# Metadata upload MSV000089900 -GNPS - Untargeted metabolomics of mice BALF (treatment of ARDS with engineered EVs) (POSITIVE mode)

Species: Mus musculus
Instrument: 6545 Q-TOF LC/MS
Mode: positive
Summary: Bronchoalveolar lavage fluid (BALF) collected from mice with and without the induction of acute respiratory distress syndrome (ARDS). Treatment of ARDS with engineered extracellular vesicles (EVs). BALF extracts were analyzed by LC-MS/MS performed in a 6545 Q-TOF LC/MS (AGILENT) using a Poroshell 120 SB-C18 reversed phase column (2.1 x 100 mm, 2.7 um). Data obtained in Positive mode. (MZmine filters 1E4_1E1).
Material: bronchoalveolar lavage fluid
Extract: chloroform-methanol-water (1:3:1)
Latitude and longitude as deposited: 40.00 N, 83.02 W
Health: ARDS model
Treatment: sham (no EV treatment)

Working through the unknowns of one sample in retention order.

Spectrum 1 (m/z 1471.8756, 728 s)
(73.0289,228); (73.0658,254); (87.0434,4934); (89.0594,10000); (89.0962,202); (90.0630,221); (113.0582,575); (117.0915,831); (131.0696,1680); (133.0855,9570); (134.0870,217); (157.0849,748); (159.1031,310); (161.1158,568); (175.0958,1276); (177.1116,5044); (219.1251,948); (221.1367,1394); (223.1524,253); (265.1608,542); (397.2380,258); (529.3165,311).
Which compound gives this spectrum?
Unassigned.

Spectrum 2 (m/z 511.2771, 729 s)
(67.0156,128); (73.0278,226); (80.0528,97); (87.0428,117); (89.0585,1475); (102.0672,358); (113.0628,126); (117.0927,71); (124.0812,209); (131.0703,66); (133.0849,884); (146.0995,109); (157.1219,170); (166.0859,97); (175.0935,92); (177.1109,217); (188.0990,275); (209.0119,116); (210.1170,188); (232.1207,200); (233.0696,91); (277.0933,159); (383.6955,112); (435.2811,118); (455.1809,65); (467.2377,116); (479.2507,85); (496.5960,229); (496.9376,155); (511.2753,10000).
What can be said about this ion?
Unknown.

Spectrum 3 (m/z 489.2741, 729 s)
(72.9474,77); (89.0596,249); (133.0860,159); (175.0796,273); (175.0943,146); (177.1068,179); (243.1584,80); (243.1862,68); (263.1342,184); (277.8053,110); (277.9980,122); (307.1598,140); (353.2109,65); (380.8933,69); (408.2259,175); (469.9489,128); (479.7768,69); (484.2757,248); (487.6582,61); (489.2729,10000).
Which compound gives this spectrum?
No annotation.

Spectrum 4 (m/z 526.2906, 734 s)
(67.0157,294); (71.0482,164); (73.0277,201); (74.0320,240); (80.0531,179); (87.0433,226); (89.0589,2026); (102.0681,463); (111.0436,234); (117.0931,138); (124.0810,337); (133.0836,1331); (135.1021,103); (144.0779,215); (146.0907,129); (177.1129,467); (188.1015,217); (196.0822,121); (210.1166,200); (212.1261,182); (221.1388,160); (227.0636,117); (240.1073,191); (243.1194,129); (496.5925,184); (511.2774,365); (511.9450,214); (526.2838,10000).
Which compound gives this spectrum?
Not annotated.

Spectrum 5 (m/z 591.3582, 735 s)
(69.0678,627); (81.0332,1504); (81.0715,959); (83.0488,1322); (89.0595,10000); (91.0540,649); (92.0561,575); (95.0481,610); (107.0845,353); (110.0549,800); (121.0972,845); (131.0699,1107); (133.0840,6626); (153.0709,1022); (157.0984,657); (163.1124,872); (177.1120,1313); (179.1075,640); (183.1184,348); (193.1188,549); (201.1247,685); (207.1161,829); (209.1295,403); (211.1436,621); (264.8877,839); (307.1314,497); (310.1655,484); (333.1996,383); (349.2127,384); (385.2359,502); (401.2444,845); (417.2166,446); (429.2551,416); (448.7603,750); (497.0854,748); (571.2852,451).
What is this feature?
[M+H]+ of C26H54O14, probably HO-PEG13-OH, OCCOCCOCCOCCOCCOCCOCCOCCOCCOCCOCCOCCOCCO. (p = 0.83).
Candidates for C26H54O14 [M+H]+, with the chance of each: 0.83 HO-PEG13-OH, OCCOCCOCCOCCOCCOCCOCCOCCOCCOCCOCCOCCOCCO; 0.17 none of these
Peaks: 307.1314 = C20H19O3+; 207.1161 = C16H15+; 177.1120 = C8H17O4+ (piece *CCOCCOCCOCCO); 131.0699 = C6H11O3+; 95.0481 = C6H7O+; 91.0540 = C7H7+; 89.0595 = C4H9O2+ (piece *CCOCCO); 83.0488 = C5H7O+; 81.0332 = C5H5O+

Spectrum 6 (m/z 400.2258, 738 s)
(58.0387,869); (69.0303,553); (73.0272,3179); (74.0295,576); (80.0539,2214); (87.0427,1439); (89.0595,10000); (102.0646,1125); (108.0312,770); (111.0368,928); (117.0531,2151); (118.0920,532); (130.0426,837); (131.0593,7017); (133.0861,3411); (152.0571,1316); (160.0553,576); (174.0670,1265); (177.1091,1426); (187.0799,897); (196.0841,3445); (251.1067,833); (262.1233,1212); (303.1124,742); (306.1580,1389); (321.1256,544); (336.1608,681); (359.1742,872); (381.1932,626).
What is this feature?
Unknown.

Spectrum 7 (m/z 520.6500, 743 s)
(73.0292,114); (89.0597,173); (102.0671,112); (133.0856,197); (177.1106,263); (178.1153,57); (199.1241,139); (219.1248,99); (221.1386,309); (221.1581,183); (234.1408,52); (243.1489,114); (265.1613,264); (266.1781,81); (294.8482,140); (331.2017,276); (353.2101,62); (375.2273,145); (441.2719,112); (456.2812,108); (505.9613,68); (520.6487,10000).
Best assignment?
No annotation.

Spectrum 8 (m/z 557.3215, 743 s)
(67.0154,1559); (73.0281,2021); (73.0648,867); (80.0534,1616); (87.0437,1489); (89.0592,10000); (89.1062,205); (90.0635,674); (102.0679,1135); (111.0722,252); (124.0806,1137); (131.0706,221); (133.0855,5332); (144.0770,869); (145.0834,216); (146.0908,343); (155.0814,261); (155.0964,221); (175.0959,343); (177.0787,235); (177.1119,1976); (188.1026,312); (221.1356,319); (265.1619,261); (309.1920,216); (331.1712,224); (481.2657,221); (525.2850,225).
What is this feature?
Unassigned.

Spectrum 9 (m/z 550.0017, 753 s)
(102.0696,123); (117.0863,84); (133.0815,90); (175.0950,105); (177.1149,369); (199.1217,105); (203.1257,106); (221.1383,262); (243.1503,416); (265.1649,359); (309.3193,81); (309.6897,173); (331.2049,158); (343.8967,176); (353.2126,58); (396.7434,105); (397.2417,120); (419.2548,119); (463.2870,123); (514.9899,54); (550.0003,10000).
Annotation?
Unknown.

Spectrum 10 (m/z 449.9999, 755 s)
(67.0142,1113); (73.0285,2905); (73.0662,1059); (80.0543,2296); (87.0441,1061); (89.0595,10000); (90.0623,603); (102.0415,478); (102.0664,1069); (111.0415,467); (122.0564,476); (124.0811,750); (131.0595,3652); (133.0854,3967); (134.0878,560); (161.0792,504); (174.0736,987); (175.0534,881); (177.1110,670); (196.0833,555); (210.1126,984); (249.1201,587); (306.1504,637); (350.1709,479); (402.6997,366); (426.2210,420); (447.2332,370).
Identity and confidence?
Unknown.

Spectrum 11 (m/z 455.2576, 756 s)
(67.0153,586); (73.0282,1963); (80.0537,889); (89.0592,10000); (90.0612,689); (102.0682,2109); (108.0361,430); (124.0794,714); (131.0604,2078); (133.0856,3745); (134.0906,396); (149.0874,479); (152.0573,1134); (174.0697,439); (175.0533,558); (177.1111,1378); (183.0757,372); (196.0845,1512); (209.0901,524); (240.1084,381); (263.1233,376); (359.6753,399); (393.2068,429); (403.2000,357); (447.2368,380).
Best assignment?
No annotation.

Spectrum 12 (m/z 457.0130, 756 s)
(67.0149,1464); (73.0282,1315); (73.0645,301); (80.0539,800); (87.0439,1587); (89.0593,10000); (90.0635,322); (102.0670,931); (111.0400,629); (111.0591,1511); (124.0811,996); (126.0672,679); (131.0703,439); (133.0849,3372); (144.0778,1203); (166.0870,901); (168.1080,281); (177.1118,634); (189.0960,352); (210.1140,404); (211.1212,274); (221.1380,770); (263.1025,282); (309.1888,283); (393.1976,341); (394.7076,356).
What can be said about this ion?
No annotation.

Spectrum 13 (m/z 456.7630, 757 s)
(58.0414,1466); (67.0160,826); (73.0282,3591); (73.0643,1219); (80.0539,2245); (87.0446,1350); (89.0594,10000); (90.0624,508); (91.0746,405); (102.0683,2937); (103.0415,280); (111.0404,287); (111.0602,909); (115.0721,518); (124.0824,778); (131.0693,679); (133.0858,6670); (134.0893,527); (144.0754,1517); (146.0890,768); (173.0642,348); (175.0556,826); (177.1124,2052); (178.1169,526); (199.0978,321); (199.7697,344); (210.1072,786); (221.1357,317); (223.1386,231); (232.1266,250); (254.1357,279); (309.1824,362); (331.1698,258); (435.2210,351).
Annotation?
Unknown.

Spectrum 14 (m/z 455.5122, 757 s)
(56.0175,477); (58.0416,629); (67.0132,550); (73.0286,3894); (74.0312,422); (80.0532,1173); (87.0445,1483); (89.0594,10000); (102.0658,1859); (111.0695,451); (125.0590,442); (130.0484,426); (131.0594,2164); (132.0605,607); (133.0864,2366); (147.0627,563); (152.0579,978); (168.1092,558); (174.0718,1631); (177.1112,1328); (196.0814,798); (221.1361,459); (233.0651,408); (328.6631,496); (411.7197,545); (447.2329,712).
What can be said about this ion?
Unknown.

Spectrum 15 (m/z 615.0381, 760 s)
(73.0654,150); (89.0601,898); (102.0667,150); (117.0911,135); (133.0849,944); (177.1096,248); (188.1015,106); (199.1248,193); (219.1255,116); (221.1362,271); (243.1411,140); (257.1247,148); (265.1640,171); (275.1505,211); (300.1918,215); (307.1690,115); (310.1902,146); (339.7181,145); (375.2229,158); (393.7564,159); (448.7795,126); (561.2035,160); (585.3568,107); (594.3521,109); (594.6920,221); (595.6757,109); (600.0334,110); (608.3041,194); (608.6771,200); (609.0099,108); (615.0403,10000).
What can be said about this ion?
Unknown.

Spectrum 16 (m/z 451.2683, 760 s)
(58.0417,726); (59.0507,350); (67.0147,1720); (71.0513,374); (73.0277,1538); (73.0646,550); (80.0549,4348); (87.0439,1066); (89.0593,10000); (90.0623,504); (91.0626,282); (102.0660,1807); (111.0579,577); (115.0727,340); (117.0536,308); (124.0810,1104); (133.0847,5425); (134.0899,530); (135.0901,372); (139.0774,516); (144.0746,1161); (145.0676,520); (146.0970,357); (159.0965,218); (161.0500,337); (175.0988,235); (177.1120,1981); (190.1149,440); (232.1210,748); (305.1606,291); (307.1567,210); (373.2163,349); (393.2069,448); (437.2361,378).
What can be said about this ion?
Unassigned.
